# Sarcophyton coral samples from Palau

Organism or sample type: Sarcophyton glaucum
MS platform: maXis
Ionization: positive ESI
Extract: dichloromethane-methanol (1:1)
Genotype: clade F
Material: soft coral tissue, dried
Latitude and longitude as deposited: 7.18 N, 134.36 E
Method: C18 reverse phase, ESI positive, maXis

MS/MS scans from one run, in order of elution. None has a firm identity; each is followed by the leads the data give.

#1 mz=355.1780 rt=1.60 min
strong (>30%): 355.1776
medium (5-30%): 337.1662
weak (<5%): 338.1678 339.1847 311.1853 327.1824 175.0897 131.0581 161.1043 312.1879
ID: Precursor loses H2O to 337.1662, CO to 327.1824. Ranked ion formulas (unconfirmed): C19H23N4O3+ 0.10. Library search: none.

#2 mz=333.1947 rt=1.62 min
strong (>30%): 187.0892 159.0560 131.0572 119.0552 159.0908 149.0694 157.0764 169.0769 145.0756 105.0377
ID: Low-mass fragments fit 157.0764 C10H9N2+, 145.0756 C9H9N2+. No formula scored well. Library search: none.

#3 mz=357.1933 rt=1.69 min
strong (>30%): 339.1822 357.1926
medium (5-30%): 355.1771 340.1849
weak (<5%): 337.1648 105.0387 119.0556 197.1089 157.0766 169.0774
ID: Precursor loses H2O to 339.1822. Ranked ion formulas (unconfirmed): C17H30N2O4P+ 0.22. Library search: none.

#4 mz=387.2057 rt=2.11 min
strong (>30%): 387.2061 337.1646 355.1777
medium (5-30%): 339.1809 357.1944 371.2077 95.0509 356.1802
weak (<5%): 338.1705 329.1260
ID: Precursor loses CH2O to 357.1944, CH4O to 355.1777. No formula scored well. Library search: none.

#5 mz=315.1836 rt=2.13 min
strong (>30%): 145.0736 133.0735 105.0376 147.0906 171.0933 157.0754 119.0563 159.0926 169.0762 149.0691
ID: No formula scored well. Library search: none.

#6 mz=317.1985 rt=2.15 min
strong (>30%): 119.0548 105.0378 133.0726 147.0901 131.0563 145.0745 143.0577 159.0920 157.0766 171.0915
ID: Low-mass fragments fit 171.0915 C11H11N2+, 157.0766 C10H9N2+. No formula scored well. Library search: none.

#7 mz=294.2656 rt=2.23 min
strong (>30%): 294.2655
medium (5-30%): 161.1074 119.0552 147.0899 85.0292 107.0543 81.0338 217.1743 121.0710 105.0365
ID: Low-mass fragments fit 81.0338 C5H5O+. No formula scored well. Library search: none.

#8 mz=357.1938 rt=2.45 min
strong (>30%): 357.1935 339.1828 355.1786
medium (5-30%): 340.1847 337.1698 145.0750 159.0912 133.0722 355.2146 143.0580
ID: Precursor loses H2O to 339.1828. Ranked ion formulas (unconfirmed): C17H30N2O4P+ 0.55. If right, neutral C17H29N2O4P, [M+H]+. Assuming C17H30N2O4P+: fragments: 339.1828 C17H28N2O3P+, 143.0580 C2H12N2O3P+. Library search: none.

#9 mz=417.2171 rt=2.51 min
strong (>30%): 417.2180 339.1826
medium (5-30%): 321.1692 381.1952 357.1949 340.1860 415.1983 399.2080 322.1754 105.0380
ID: Precursor loses 2 H2O to 381.1952, C2H4O2 to 357.1949. Ranked ion formulas (unconfirmed): C18H33N4O5S+ 0.10. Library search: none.

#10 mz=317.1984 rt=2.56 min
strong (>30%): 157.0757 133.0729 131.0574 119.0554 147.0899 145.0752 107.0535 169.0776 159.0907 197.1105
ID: Low-mass fragments fit 157.0757 C10H9N2+. No formula scored well. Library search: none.

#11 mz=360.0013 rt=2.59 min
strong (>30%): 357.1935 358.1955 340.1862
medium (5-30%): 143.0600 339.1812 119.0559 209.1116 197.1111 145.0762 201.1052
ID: Low-mass fragments fit 145.0762 C9H9N2+, 143.0600 C9H7N2+. No formula scored well. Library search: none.

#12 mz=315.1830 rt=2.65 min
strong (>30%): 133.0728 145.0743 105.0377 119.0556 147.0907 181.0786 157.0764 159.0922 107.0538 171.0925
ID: Low-mass fragments fit 157.0764 C10H9N2+. No formula scored well. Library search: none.

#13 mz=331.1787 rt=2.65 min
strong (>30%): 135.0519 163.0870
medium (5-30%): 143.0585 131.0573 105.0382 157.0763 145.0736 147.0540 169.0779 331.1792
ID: Low-mass fragments fit 157.0763 C10H9N2+. No formula scored well. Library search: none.

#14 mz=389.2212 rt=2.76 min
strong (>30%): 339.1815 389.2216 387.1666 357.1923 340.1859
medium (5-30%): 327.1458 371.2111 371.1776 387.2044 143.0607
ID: Low-mass fragments fit 143.0607 C9H7N2+. No formula scored well. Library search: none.

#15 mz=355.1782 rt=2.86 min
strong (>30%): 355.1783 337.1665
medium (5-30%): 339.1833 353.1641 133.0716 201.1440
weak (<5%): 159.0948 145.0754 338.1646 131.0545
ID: Precursor loses H2O to 337.1665. Ranked ion formulas (unconfirmed): C17H28N2O4P+ 0.52. If right, neutral C17H27N2O4P, [M+H]+. Assuming C17H28N2O4P+: fragments: 337.1665 C17H26N2O3P+, 145.0754 C9H9N2+. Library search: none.

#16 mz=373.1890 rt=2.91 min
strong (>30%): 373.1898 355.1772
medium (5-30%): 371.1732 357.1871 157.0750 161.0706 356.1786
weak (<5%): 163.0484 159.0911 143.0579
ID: Precursor loses H2O to 355.1772. Ranked ion formulas (unconfirmed): C17H30N2O5P+ 0.08. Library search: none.

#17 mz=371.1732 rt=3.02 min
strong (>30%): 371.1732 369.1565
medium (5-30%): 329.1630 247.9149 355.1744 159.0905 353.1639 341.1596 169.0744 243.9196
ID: Precursor loses C2H2O to 329.1630. No formula scored well. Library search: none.

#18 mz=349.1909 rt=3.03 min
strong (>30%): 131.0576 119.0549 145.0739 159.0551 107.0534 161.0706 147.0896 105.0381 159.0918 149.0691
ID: No formula scored well. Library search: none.

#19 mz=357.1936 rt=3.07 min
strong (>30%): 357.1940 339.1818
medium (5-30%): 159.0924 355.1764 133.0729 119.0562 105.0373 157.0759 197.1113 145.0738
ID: Precursor loses H2O to 339.1818. Low-mass fragments fit 157.0759 C10H9N2+. No formula scored well. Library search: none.

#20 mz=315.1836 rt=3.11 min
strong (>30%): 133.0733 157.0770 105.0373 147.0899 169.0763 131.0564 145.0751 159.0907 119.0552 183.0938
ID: No formula scored well. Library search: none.

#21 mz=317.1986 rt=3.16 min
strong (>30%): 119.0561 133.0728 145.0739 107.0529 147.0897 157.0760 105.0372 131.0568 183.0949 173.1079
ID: Low-mass fragments fit 173.1079 C11H13N2+, 157.0760 C10H9N2+. No formula scored well. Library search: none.

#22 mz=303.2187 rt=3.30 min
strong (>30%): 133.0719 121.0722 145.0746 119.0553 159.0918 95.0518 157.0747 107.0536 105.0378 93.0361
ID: No formula scored well. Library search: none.

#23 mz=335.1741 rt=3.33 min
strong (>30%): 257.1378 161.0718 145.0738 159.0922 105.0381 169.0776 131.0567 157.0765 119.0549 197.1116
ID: Low-mass fragments fit 157.0765 C10H9N2+. No formula scored well. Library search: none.

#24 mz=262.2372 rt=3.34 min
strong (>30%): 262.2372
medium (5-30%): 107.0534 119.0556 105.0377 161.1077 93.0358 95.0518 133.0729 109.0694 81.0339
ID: No formula scored well. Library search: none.

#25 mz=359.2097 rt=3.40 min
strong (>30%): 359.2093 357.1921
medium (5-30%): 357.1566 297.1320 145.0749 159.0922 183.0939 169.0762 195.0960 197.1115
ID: No formula scored well. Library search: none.

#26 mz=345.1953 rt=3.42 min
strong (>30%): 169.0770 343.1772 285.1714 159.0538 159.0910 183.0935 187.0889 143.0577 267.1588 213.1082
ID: No formula scored well. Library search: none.

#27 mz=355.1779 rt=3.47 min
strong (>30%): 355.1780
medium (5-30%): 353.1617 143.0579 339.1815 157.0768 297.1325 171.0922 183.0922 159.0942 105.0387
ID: Low-mass fragments fit 171.0922 C11H11N2+. No formula scored well. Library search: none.

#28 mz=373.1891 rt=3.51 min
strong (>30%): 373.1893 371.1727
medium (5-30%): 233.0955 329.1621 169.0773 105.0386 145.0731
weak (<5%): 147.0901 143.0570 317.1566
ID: No formula scored well. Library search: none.

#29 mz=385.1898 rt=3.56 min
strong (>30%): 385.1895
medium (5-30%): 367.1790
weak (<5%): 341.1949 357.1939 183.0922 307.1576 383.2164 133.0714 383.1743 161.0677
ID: Precursor loses H2O to 367.1790, CO to 357.1939. No formula scored well. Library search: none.

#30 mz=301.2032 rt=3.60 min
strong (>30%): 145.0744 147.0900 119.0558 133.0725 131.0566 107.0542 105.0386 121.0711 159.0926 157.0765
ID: Low-mass fragments fit 157.0765 C10H9N2+. No formula scored well. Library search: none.

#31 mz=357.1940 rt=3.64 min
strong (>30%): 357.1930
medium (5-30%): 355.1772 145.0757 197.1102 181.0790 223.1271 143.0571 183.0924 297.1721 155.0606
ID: Precursor loses C2H4O2 to 297.1721. Low-mass fragments fit 145.0757 C9H9N2+. No formula scored well. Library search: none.

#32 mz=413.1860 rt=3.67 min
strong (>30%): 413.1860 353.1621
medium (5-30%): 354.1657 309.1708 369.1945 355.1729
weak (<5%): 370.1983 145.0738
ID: Ion formula probably C26H25N2O3+. A better scan would help confirm this.

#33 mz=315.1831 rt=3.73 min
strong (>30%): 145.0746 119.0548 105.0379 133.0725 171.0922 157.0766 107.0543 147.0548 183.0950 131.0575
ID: Low-mass fragments fit 171.0922 C11H11N2+, 157.0766 C10H9N2+. No formula scored well. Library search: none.

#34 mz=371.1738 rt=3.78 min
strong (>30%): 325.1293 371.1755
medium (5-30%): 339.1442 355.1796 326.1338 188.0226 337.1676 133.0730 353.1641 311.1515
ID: Precursor loses C2H4O2 to 311.1515. No formula scored well. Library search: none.
